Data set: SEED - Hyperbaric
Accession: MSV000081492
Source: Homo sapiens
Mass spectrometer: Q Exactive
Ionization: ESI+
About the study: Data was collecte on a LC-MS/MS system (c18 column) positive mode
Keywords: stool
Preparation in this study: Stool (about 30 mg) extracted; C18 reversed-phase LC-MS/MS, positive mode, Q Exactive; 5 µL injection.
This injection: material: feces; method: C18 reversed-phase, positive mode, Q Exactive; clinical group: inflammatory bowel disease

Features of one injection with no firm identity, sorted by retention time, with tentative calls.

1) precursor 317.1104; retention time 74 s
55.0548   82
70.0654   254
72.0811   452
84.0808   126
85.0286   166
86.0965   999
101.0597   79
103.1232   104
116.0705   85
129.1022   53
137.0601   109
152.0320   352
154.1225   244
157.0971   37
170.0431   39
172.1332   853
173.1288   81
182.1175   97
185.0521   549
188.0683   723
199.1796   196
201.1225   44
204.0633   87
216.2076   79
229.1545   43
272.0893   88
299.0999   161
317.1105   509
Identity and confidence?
Tentative composition C14H18N2NaO5+. Likely class: Carboxylic acids and derivatives. Estimated probability 0.54.
Annotated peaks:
- 317.1105 precursor
- 299.0999 C14H16N2NaO4+ (loss of H2O)
- 272.0893 C13H15NNaO4+ (loss of CH3NO)
- 204.0633 C9H11NNaO3+
- 188.0683 C9H11NNaO2+
- 182.1175 C10H16NO2+
- 154.1225 C9H16NO+
- 152.0320 C5H7NNaO3+
- 137.0601 C8H9O2+
- 129.1022 C6H13N2O+
- 116.0705 C5H10NO2+
- 101.0597 C5H9O2+
- 86.0965 C5H12N+
- 85.0286 C4H5O2+
- 84.0808 C5H10N+
- 72.0811 C4H10N+
- 70.0654 C4H8N+
- 55.0548 C4H7+
Candidates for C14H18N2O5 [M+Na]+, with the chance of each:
- 4-amino-4-[(1-carboxy-2-phenylethyl)carbamoyl]butanoic acid, NC(CCC(=O)O)C(=O)NC(Cc1ccccc1)C(=O)O (0.08)
- Glutamylphenylalanine, NC(CCC(=O)NC(Cc1ccccc1)C(=O)O)C(=O)O (0.08)
- CC(=O)NC(CO)C(=O)NC(Cc1ccccc1)C(=O)O (0.06)
- other (0.78)

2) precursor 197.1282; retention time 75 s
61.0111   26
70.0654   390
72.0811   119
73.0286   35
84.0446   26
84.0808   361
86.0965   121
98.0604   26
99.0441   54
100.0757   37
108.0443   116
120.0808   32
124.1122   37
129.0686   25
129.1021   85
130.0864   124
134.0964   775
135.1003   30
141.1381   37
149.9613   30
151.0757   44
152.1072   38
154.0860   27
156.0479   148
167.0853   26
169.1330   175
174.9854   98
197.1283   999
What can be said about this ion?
Composition C10H17N2O2+; not identified further. A better scan would help confirm this. Estimated probability 0.91.
Annotated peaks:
- 197.1283 precursor
- 169.1330 C9H17N2O+ (loss of CO)
- 152.1072 C9H14NO+ (loss of CH3NO)
- 151.0757 C9H11O2+ (loss of CH6N2)
- 141.1381 C8H17N2+ (loss of C2O2)
- 134.0964 C9H12N+ (loss of CH5NO2)
- 130.0864 C6H12NO2+ (loss of C4H5N)
- 129.1021 C6H13N2O+ (loss of C4H4O)
- 124.1122 C8H14N+ (loss of C2H3NO2)
- 120.0808 C8H10N+ (loss of C2H7NO2)
- 108.0443 C6H6NO+ (loss of C4H11NO)
- 100.0757 C5H10NO+ (loss of C5H7NO)
- 99.0441 C5H7O2+ (loss of C5H10N2)
- 86.0965 C5H12N+
- 84.0808 C5H10N+
- 73.0286 C3H5O2+
- 72.0811 C4H10N+
- 70.0654 C4H8N+
Candidates, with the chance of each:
- alpha-Amino-1H-pyrrole-1-hexanoic acid, NC(CCCCn1cccc1)C(=O)O as [M+H]+ (0.15)
- N-Methylphenylalanine, CNC(Cc1ccccc1)C(=O)O as [M+NH4]+ (0.04)
- other (0.81)

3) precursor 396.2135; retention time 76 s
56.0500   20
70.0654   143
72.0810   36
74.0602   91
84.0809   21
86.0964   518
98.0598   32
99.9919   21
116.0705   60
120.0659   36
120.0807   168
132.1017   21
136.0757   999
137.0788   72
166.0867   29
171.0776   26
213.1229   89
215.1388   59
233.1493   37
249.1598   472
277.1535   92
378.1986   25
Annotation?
[M+H]+ of C19H29N3O6; a weak lead is Tyr-Leu-Thr, CC(C)CC(NC(=O)C(N)Cc1ccc(O)cc1)C(=O)NC(C(=O)O)C(C)O or something close to it. Estimated probability 0.52.
Annotated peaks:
- 249.1598 C14H21N2O2+
- 215.1388 C10H19N2O3+
- 213.1229 C10H17N2O3+
- 136.0757 C8H10NO+
- 120.0807 C8H10N+
- 116.0705 C5H10NO2+
- 86.0964 C5H12N+
- 74.0602 C3H8NO+
- 70.0654 C4H8N+
